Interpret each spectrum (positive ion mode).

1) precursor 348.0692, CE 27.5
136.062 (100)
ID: [M+H]+ of C10H14N5O7P; best candidate, uncertain: adenosine 5'-monophosphate, Nc1ncnc2c1ncn2C1OC(COP(=O)(O)O)C(O)C1O. Retention 3.4 min.
Ranked candidates for C10H14N5O7P [M+H]+: adenosine 5'-monophosphate, Nc1ncnc2c1ncn2C1OC(COP(=O)(O)O)C(O)C1O: 0.58 | 3'-AMP, Nc1ncnc2c1ncn2C1OC(CO)C(OP(=O)(O)O)C1O: 0.03 | something else: 0.39

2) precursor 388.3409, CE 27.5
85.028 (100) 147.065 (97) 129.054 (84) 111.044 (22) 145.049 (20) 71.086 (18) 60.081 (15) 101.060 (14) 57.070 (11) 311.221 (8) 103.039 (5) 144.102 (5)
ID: [M+NH4]+ of C22H42O4, probably Di(2-ethylhexyl) adipate, CCCCC(CC)COC(=O)CCCCC(=O)OCC(CC)CCCC. This scan alone may not settle the call. The spectrum may be mixed. Retention 4.0 min.
Ranked candidates for C22H42O4 [M+NH4]+: Di(2-ethylhexyl) adipate, CCCCC(CC)COC(=O)CCCCC(=O)OCC(CC)CCCC: 0.87 | something else: 0.13

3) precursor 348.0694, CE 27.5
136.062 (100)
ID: Tentatively adenosine 5'-monophosphate, Nc1ncnc2c1ncn2C1OC(COP(=O)(O)O)C(O)C1O or a related isomer (C10H14N5O7P, [M+H]+). Retention 3.6 min.
Ranked candidates for C10H14N5O7P [M+H]+: adenosine 5'-monophosphate, Nc1ncnc2c1ncn2C1OC(COP(=O)(O)O)C(O)C1O: 0.41 | 2'-Adenylic acid, Nc1ncnc2c1ncn2C1OC(CO)C(O)C1OP(=O)(O)O: 0.09 | 3'-AMP, Nc1ncnc2c1ncn2C1OC(CO)C(OP(=O)(O)O)C1O: 0.05 | Alpha-adenosine monophosphate, Nc1ncnc2ncn(C3OC(COP(=O)(O)O)C(O)C3O)c12: 0.05 | something else: 0.40

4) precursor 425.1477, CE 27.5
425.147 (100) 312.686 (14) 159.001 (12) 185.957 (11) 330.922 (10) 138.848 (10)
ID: Tentative composition C21H26KN2O5+. Another ion of the same compound would help confirm this. Retention 3.7 min.

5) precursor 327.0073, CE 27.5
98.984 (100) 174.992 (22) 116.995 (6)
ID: Tentative composition C9H19Cl3O4P+. Retention 3.6 min.
Ranked candidates for C9H18Cl3O4P [M+H]+: Tris(2-chloropropyl) phosphate, CC(Cl)COP(=O)(OCC(C)Cl)OCC(C)Cl: 0.33 | Tris(1-chloro-2-propyl)phosphate, CC(CCl)OP(=O)(OC(C)CCl)OC(C)CCl: 0.17 | bis(1-chloropropan-2-yl) 2-chloropropyl phosphate, CC(Cl)COP(=O)(OC(C)CCl)OC(C)CCl: 0.06 | 1-chloropropan-2-yl bis(2-chloropropyl) phosphate, CC(Cl)COP(=O)(OCC(C)Cl)OC(C)CCl: 0.04 | Tris(3-chloropropyl) phosphate, O=P(OCCCCl)(OCCCCl)OCCCCl: 0.04 | something else: 0.36

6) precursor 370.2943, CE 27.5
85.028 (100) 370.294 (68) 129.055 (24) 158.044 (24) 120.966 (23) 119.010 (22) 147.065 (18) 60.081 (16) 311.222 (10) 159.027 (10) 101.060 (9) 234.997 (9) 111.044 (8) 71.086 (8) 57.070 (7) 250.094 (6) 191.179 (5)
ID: Main product ions: 147.065 C6H11O4+, 129.055 C6H9O3+, 85.028 C4H5O2+, 60.081 C3H10N+. Composition C21H40NO4+; not identified further. Class: Fatty Acyls. The spectrum may be mixed. Retention 3.7 min.

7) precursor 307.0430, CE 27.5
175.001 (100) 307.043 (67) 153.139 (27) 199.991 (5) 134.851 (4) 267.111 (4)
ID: Precursor loses C5H8O4 to 175.001. Retention 3.5 min.

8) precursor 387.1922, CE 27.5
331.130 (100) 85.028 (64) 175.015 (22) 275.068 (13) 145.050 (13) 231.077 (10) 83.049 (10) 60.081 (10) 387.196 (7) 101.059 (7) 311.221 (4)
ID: Tentative composition C21H27N2O5+. This scan alone may not settle the call. Retention 3.7 min.

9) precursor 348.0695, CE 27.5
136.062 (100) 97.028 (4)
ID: Tentatively adenosine 5'-monophosphate, Nc1ncnc2c1ncn2C1OC(COP(=O)(O)O)C(O)C1O or a related isomer (C10H14N5O7P, [M+H]+). Retention 3.9 min.
Ranked candidates for C10H14N5O7P [M+H]+: adenosine 5'-monophosphate, Nc1ncnc2c1ncn2C1OC(COP(=O)(O)O)C(O)C1O: 0.41 | 2'-Adenylic acid, Nc1ncnc2c1ncn2C1OC(CO)C(O)C1OP(=O)(O)O: 0.07 | 3'-AMP, Nc1ncnc2c1ncn2C1OC(CO)C(OP(=O)(O)O)C1O: 0.05 | Alpha-adenosine monophosphate, Nc1ncnc2ncn(C3OC(COP(=O)(O)O)C(O)C3O)c12: 0.03 | something else: 0.44

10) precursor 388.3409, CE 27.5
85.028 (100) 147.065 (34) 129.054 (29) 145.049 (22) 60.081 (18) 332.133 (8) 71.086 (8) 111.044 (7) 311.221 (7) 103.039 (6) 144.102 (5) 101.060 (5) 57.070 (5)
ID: [M+NH4]+ of C22H42O4, probably Di(2-ethylhexyl) adipate, CCCCC(CC)COC(=O)CCCCC(=O)OCC(CC)CCCC. This scan alone may not settle the call. The spectrum may be mixed. Retention 3.9 min.
Ranked candidates for C22H42O4 [M+NH4]+: Di(2-ethylhexyl) adipate, CCCCC(CC)COC(=O)CCCCC(=O)OCC(CC)CCCC: 0.87 | something else: 0.13

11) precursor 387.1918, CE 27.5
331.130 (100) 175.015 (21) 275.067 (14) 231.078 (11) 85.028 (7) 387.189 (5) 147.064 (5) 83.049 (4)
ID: Tentative composition C21H27N2O5+. This scan alone may not settle the call. Retention 4.0 min.

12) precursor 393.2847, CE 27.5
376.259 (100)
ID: Tentative composition C21H37N4O3+. Another ion of the same compound would help confirm this. Retention 3.7 min.

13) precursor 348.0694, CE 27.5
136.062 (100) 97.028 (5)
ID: Assigned ions: 136.062 C5H6N5+, 97.028 C5H5O2+. Tentatively adenosine 5'-monophosphate, Nc1ncnc2c1ncn2C1OC(COP(=O)(O)O)C(O)C1O or a related isomer (C10H14N5O7P, [M+H]+). Retention 3.7 min.
Ranked candidates for C10H14N5O7P [M+H]+: adenosine 5'-monophosphate, Nc1ncnc2c1ncn2C1OC(COP(=O)(O)O)C(O)C1O: 0.41 | 2'-Adenylic acid, Nc1ncnc2c1ncn2C1OC(CO)C(O)C1OP(=O)(O)O: 0.07 | 3'-AMP, Nc1ncnc2c1ncn2C1OC(CO)C(OP(=O)(O)O)C1O: 0.05 | Alpha-adenosine monophosphate, Nc1ncnc2ncn(C3OC(COP(=O)(O)O)C(O)C3O)c12: 0.04 | something else: 0.43

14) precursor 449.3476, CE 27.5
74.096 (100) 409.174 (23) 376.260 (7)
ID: Formula candidates: C25H45N4O3+ (52% of fragment height). By mass alone: 74.096 C4H12N+. Retention 3.7 min.

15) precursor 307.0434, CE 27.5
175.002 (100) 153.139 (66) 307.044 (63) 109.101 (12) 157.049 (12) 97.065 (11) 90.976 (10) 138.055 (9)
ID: Precursor loses C5H8O4 to 175.002. By mass alone: 97.065 C6H9O+. Retention 3.9 min.

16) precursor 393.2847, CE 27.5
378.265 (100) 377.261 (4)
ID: Composition C21H37N4O3+; not identified further. This scan alone may not settle the call. Retention 3.5 min.

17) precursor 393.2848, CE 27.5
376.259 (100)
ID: Tentative composition C21H37N4O3+. Retention 4.0 min.
Ranked candidates for C21H33N3O3 [M+NH4]+: CC(C)(C)C(=O)Nc1cc(NC(=O)C(C)(C)C)cc(NC(=O)C(C)(C)C)c1: 0.28 | something else: 0.72

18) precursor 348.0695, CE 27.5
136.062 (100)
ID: Tentatively adenosine 5'-monophosphate, Nc1ncnc2c1ncn2C1OC(COP(=O)(O)O)C(O)C1O or a related isomer (C10H14N5O7P, [M+H]+). Retention 4.1 min.
Ranked candidates for C10H14N5O7P [M+H]+: adenosine 5'-monophosphate, Nc1ncnc2c1ncn2C1OC(COP(=O)(O)O)C(O)C1O: 0.38 | 2'-Adenylic acid, Nc1ncnc2c1ncn2C1OC(CO)C(O)C1OP(=O)(O)O: 0.05 | 3'-AMP, Nc1ncnc2c1ncn2C1OC(CO)C(OP(=O)(O)O)C1O: 0.03 | something else: 0.54

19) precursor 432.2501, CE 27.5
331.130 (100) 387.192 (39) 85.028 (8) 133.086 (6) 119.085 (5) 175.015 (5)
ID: Main product ions: 387.192 C22H23N6O+, 331.130 C18H15N6O+, 119.085 C9H11+. Tentative composition C24H30N7O+. Retention 3.9 min.

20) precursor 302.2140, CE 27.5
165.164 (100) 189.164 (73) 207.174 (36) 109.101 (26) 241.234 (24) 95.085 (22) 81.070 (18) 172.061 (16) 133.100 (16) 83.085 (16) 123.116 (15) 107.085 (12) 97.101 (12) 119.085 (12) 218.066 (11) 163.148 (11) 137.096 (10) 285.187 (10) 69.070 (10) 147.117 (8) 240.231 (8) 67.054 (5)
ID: Main product ions: 207.174 C14H23O+, 189.164 C14H21+, 165.164 C12H21+, 109.101 C8H13+. Tentative composition C16H32NO2S+. Retention 3.5 min.

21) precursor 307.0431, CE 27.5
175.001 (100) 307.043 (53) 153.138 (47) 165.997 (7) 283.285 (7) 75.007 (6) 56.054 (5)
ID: Precursor loses C5H8O4 to 175.001. By mass alone: 75.007 C2H3O3+. Retention 3.7 min.

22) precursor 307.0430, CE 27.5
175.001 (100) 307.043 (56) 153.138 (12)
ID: [M+K]+ of C10H12N4O5; best candidate, uncertain: Inosine, O=c1nc[nH]c2c1ncn2C1OC(CO)C(O)C1O. Another ion of the same compound would help confirm this. Retention 3.3 min.

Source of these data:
Acquired on: Thermo Q Exactive Orbitrap
Sample metadata: run type: pooled QC; method: positive mode; sample source: Heart; chromatography: Reversed phase; Imtakt Cadenza CD-C18 (150 x 2.1mm, 3um); treatment: High Fat Diet; material: Heart
Study: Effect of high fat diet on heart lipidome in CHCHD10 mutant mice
